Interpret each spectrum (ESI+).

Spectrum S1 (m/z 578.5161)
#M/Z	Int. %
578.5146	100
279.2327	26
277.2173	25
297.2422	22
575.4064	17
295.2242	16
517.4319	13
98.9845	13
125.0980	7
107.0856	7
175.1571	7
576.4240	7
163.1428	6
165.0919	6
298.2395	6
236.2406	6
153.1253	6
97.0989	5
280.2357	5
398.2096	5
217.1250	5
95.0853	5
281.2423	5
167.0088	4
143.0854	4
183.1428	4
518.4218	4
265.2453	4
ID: Ion formula probably C36H68NO4+. A better scan would help confirm this. Elutes at 563 s.

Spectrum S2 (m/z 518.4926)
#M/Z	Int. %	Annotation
518.4915	100	C34H64NO2+ (precursor)
236.2367	92	C16H30N+
237.2396	26
500.4815	15	C34H62NO+ loss of H2O
262.2562	10
515.3527	10
254.2502	10
264.2697	10
224.2381	8
98.9838	8
501.4840	6
479.3228	5
516.3616	4
488.4768	4	C33H62NO+ loss of CH2O
255.2443	4
282.2788	4	C18H36NO+
435.3563	3
515.4180	3
250.2468	2
266.2682	2
84.0438	2
516.2926	2
503.3064	2
162.1774	2
109.0993	2
457.4139	2
135.0812	2
219.2082	2
ID: Ion formula probably C34H64NO2+. A better scan would help confirm this. (p = 0.89). Elutes at 564 s.

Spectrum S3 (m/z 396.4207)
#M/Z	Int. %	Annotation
396.4181	100	C26H54NO+ (precursor)
256.2613	10	C16H34NO+ loss of C10H20
228.2321	8	C14H30NO+ loss of C12H24
200.1989	4	C12H26NO+ loss of C14H28
394.7038	4
195.1159	4
158.1526	4	C9H20NO+
394.3079	3
353.2423	3
ID: Ion formula probably C26H54NO+. A better scan would help confirm this. (p = 0.90). Elutes at 564 s.
Candidates for C26H53NO [M+H]+, with the chance of each: 16-methyl-N-octylheptadecanamide, CCCCCCCCNC(=O)CCCCCCCCCCCCCCC(C)C (12%); N-octyloctadecanamide, CCCCCCCCCCCCCCCCCC(=O)NCCCCCCCC (11%); N-(2-ethylhexyl)-16-methylheptadecanamide, CCCCC(CC)CNC(=O)CCCCCCCCCCCCCCC(C)C (3%); none of these (74%)

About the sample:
Organism or sample type: Homo sapiens
Acquired on: maXis
Study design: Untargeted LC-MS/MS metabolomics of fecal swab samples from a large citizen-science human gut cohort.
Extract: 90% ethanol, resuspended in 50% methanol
Clinical group: unhealthy (not otherwise specified)
Material: feces
Project: AmericanGut3K dataset
Keywords: Fecal
Repository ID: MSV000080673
